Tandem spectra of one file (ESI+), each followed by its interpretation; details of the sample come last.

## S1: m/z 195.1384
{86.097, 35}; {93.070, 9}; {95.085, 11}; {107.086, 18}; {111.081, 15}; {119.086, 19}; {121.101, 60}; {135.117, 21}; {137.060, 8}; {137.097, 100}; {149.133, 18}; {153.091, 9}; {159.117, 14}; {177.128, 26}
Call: Mass differences fit H2O to 177.128, 2 H2O to 159.117, CH2O2 to 149.133, C2H4O2 to 135.117. Fragments with one fitting formula: 149.133 C11H17+, 137.097 C9H13O+, 137.060 C8H9O2+, 135.117 C10H15+, 121.101 C9H13+, 119.086 C9H11+, 111.081 C7H11O+, 107.086 C8H11+, 95.085 C7H11+, 93.070 C7H9+, 86.097 C5H12N+. Retention time: 3.6 min.

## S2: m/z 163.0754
{82.983, 3}; {84.081, 3}; {87.078, 3}; {93.070, 3}; {105.034, 100} (C7H5O+ (loss of C3H6O)); {116.071, 19}; {121.101, 5}; {134.096, 7}; {145.102, 6}; {163.075, 31} (precursor)
Call: Ion C10H11O2+, likely [M+H]+ of C10H10O2; structure open. Retention time: 3.6 min.
Ranked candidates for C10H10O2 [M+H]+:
3-methyl-2,4-benzodioxepine, CC1OC=c2ccccc2=CO1: 16%
Allyl benzoate, C=CCOC(=O)c1ccccc1: 13%
5-methylidene-4-oxatricyclo[5.2.1.02,6]dec-8-en-3-one, C=C1OC(=O)C2C3C=CC(C3)C12: 12%
something else: 59%

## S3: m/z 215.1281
{55.055, 4}; {57.034, 10} (C3H5O+); {69.070, 9} (C5H9+); {95.086, 8} (C7H11+); {97.065, 34} (C6H9O+); {99.044, 11} (C5H7O2+); {101.060, 5} (C5H9O2+); {109.102, 6} (C8H13+); {121.102, 7} (C9H13+ (loss of C2H6O4)); {123.081, 100} (C8H11O+ (loss of C3H8O3)); {124.084, 6}; {137.097, 4} (C9H13O+ (loss of C2H6O3)); {172.112, 4}; {181.123, 4}
Call: Ion C11H19O4+, likely [M+H]+ of C11H18O4; structure open. Retention time: 3.6 min.

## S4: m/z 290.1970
{97.065, 21} (C6H9O+); {99.044, 20} (C5H7O2+); {101.060, 23} (C5H9O2+); {111.044, 16} (C6H7O2+); {111.080, 20} (C7H11O+); {113.060, 21} (C6H9O2+); {123.081, 30} (C8H11O+); {123.117, 15} (C9H15+); {124.076, 15}; {127.075, 36} (C7H11O2+); {139.112, 16} (C9H15O+); {167.107, 21}; {169.086, 100}; {217.086, 39}
Call: Ion C14H28NO5+, likely [M+NH4]+ of C14H24O5; structure open. Retention time: 3.7 min.

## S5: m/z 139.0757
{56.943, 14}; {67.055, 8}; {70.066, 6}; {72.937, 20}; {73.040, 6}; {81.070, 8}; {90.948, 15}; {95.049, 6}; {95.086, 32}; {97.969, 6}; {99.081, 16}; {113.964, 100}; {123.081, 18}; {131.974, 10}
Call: Ion formula C8H11O2+; adduct and structure open. A better scan would help confirm this. Some main peaks are unassigned, so the spectrum may be mixed. Retention time: 3.6 min.

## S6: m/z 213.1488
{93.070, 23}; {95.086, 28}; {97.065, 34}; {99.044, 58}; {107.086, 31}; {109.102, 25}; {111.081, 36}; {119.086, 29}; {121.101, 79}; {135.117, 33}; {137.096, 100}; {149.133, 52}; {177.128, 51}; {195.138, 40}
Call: Mass differences fit H2O to 195.138, 2 H2O to 177.128, CH2O2 + H2O to 149.133. Fragments with one fitting formula: 149.133 C11H17+, 137.096 C9H13O+, 135.117 C10H15+, 121.101 C9H13+, 111.081 C7H11O+, 109.102 C8H13+, 107.086 C8H11+, 99.044 C5H7O2+, 97.065 C6H9O+, 95.086 C7H11+, 93.070 C7H9+. Retention time: 3.6 min.

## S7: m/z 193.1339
{89.060, 40}; {93.070, 23} (C7H9+); {95.086, 23} (C7H11+ (loss of C4H6N2O)); {107.086, 29} (C8H11+ (loss of C3H6N2O)); {111.080, 35} (C7H11O+ (loss of C4H6N2)); {119.086, 25} (C9H11+ (loss of C2H6N2O)); {121.102, 30} (C9H13+ (loss of C2H4N2O)); {135.081, 24} (C9H11O+ (loss of C2H6N2)); {135.117, 38} (C10H15+ (loss of CH2N2O)); {137.060, 28}; {137.097, 74} (C9H13O+ (loss of C2H4N2)); {139.087, 26} (C7H11N2O+ (loss of C4H6)); {153.103, 100} (C8H13N2O+ (loss of C3H4)); {159.117, 29}
Call: Tentative composition C11H17N2O+. Retention time: 3.5 min.
Ranked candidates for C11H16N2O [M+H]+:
7-diazo-1,5-dimethylbicyclo[3.3.1]nonan-3-one, CC12CC(=O)CC(C)(CC(=[N+]=[N-])C1)C2: 10%
CC(C)=CC1CC(=[N+]=[N-])C(=O)C1(C)C: 4%
something else: 86%

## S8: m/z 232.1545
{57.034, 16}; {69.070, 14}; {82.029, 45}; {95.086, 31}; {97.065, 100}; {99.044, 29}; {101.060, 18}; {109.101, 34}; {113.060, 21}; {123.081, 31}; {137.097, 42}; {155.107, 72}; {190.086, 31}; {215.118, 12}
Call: Formula candidates: C11H22NO4+ (75% of fragment height). Under C11H22NO4+: assigned ions: 155.107 C9H15O2+, 137.097 C9H13O+, 123.081 C8H11O+, 113.060 C6H9O2+, 109.101 C8H13+, 101.060 C5H9O2+, 99.044 C5H7O2+, 97.065 C6H9O+, 95.086 C7H11+, 82.029 C4H4NO+, 69.070 C5H9+, 57.034 C3H5O+. Retention time: 3.5 min.

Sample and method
Source: Homo sapiens
Acquired on: Q Exactive
Method: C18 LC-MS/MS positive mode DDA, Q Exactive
Material: tooth crown (enamel and dentin)
Treatment: peroxymonosulfate bleaching
Data set: phase 3 300 human teeth samples
